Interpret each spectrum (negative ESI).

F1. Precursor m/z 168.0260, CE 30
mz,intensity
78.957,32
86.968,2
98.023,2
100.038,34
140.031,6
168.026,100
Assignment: Reads as salt cluster ion (C5H7NO4Na-). Observed at 0.9 min.

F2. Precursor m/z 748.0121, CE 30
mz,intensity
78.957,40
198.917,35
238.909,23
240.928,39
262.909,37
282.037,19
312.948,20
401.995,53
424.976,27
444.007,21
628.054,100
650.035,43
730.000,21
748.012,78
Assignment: Mass differences fit H2O to 730.000, H3PO4 to 650.035. No confident formula. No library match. Observed at 1.0 min.

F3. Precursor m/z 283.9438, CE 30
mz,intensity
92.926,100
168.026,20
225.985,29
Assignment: Likely inorganic or metal-containing ion. Observed at 0.9 min.

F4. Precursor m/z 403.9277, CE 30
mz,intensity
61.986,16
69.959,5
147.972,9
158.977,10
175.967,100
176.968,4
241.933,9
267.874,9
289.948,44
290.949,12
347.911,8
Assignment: Likely inorganic or metal-containing ion. Observed at 0.7 min.

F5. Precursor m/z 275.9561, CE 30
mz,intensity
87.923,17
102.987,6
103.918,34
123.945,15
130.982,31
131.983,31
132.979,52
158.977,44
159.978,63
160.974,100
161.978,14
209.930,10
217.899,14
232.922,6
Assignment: Likely inorganic or metal-containing ion. The spectrum may be mixed. Observed at 0.7 min.

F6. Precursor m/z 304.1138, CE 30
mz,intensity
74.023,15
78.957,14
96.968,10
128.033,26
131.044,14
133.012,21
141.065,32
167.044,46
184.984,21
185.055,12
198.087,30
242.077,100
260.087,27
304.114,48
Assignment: Likely formula C11H19N3O7 ([M-H]-, ion C11H18N3O7-). A better scan would help confirm this. Observed at 1.3 min.
Peak formulas, by exact mass: 141.065 C6H9N2O2- | 167.044 C7H7N2O3- | 198.087 C8H12N3O3- | 242.077 C9H12N3O5- loss of C2H6O2 | 260.087 C9H14N3O6- loss of C2H4O | 304.114 precursor
Possible structures for C11H19N3O7 [M-H]- (probability): Glu-Thr-Gly, CC(O)C(NC(=O)C(N)CCC(=O)O)C(=O)NCC(=O)O (0.38) | Glu-Gly-Thr, CC(O)C(NC(=O)CNC(=O)C(N)CCC(=O)O)C(=O)O (0.11) | something else (0.51)

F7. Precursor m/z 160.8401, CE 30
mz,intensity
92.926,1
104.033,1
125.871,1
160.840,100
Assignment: Likely inorganic or metal-containing ion. Observed at 0.9 min.

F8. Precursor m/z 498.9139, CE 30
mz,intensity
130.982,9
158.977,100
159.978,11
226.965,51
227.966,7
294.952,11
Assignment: Likely inorganic or metal-containing ion. Observed at 0.7 min.

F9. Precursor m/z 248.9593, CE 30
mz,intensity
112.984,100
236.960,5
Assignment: Likely inorganic or metal-containing ion. Observed at 0.8 min.

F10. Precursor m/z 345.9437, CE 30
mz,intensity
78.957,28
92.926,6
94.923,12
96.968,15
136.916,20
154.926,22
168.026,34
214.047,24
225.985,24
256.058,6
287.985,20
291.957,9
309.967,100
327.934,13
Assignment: Likely inorganic or metal-containing ion. Observed at 0.9 min.

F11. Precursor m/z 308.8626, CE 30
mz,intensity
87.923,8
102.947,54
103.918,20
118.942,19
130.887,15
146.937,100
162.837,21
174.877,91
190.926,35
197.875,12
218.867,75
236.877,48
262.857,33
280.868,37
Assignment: Likely inorganic or metal-containing ion. Observed at 0.0 min.

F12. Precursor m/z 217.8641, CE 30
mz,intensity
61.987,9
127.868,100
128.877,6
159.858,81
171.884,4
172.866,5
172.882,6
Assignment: Likely inorganic or metal-containing ion. Observed at 0.5 min.

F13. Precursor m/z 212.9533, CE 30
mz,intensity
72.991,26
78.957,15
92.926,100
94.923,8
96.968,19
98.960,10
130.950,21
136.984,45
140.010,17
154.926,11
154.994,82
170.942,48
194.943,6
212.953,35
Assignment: Likely inorganic or metal-containing ion. Observed at 1.3 min.

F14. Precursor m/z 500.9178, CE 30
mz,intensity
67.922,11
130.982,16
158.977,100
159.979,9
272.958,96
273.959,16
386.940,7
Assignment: Likely inorganic or metal-containing ion. Observed at 0.7 min.

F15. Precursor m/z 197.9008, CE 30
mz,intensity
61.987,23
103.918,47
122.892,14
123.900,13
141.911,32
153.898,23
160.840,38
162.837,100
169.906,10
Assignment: Likely inorganic or metal-containing ion. The spectrum may be mixed. Observed at 0.4 min.

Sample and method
Sample origin: Homo sapiens
Run details: strain: RKO; time: 72 h pyruvate deprivation; treatment: nicotinamide 10 mM for 6 h, then pyruvate deprivation; material: colorectal cancer cells; method: negative mode, HSS T3 reversed phase; genotype: wild type (negative control shRNA)
Study: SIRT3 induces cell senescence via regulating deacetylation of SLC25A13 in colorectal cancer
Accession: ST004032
